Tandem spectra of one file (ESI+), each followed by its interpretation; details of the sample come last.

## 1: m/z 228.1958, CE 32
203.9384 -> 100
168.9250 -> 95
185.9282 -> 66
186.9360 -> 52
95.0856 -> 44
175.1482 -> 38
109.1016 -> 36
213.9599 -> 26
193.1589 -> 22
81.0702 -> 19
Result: Composition C13H26NO2+; not identified further. This scan alone may not settle the call. Much of the strong signal is not assigned to this ion. Elutes at 740 s.

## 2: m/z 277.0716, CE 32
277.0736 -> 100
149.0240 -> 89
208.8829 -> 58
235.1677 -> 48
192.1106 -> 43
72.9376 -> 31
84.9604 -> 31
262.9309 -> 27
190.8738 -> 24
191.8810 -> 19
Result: Reads as inorganic or metal-containing ion. This scan alone may not settle the call. Elutes at 741 s.

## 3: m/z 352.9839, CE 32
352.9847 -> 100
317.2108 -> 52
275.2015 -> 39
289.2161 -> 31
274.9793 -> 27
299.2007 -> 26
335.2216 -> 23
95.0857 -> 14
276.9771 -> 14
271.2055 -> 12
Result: Reads as inorganic or metal-containing ion. This scan alone may not settle the call. The spectrum may be mixed. Elutes at 741 s.

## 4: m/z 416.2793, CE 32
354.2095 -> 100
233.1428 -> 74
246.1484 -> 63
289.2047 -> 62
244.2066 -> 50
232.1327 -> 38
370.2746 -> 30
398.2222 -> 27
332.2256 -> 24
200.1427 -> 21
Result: Precursor loses CH2O2 to 370.2746. Elutes at 741 s.

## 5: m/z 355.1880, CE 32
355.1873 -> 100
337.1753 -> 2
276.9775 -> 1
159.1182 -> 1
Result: Tentative composition C20H28NaO4+. This scan alone may not settle the call. Elutes at 740 s.

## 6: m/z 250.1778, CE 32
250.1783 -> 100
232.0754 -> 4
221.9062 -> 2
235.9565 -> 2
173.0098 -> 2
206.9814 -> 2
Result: Composition C13H25NNaO2+; not identified further. This ion alone may not settle the call. Elutes at 739 s.

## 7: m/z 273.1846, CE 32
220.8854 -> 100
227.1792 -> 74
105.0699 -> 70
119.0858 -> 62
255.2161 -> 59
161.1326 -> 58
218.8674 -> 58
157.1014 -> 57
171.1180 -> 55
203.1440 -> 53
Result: Composition C18H25O2+; not identified further. The spectrum may be mixed. Elutes at 742 s.
Peak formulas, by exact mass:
- 227.1792 C17H23+
- 203.1440 C14H19O+
- 161.1326 C12H17+
- 157.1014 C12H13+
- 119.0858 C9H11+
- 105.0699 C8H9+

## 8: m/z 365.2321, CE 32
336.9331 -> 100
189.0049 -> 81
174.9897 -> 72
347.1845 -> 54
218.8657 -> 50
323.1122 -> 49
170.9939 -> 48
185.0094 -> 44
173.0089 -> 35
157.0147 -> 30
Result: Composition C21H33O5+; not identified further. This scan alone may not settle the call. Much of the strong signal is not assigned to this ion. The spectrum may be mixed. Elutes at 742 s.

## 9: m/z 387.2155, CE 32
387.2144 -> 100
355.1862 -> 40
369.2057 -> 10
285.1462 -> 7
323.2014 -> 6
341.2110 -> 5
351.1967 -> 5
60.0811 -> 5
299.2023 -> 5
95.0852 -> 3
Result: Composition C21H32NaO5+; not identified further. This scan alone may not settle the call. Elutes at 741 s.

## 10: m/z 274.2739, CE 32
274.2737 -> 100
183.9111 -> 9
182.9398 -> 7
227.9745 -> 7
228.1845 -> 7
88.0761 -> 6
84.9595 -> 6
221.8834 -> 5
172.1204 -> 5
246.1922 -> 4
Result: Tentative composition C16H36NO2+. The spectrum may be mixed. Elutes at 740 s.

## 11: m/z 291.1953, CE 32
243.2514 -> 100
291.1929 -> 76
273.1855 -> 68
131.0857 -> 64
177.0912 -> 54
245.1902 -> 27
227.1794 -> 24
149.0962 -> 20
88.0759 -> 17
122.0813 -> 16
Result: Ion C18H27O3+, likely [M+H]+ of C18H26O3; structure open. Elutes at 739 s.
Peak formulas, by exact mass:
- 291.1929 C18H27O3+ precursor
- 273.1855 C18H25O2+
- 245.1902 C17H25O+
- 227.1794 C17H23+
- 177.0912 C11H13O2+
- 149.0962 C10H13O+
- 131.0857 C10H11+

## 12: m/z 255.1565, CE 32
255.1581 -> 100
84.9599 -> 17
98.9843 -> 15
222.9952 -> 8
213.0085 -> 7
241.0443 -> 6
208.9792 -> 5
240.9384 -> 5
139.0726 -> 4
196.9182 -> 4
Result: No confident match or formula. Elutes at 740 s.

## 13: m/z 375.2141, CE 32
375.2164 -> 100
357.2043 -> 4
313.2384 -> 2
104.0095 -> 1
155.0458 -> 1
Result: Ion C20H32NaO5+, likely [M+Na]+ of C20H32O5; structure open. Elutes at 739 s.
Ranked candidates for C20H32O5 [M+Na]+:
- Prostaglandin E2, CCCCCC(O)C=CC1C(O)CC(=O)C1CC=CCCCC(=O)O, p=0.41
- PGI2, CCCCCC(O)C=CC1C(O)CC2OC(=CCCCC(=O)O)CC21, p=0.11
- PGD2 (LMFA03010004), CCCCCC(O)C=CC1C(=O)CC(O)C1CC=CCCCC(=O)O, p=0.05
- not listed, p=0.43
Peak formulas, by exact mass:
- 375.2164 C20H32NaO5+ precursor
- 357.2043 C20H30NaO4+

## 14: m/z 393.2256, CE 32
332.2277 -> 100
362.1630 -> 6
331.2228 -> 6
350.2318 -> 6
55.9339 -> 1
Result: Tentative composition C20H34NaO6+. This scan alone may not settle the call. Much of the strong signal is not assigned to this ion. Elutes at 741 s.

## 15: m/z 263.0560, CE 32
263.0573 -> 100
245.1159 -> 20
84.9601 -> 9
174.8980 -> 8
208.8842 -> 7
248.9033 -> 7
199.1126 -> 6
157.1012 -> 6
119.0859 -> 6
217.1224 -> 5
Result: Reads as inorganic or metal-containing ion. This scan alone may not settle the call. Elutes at 739 s.

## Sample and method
Mass spectrometer: Thermo Q Exactive HF-X Orbitrap
Study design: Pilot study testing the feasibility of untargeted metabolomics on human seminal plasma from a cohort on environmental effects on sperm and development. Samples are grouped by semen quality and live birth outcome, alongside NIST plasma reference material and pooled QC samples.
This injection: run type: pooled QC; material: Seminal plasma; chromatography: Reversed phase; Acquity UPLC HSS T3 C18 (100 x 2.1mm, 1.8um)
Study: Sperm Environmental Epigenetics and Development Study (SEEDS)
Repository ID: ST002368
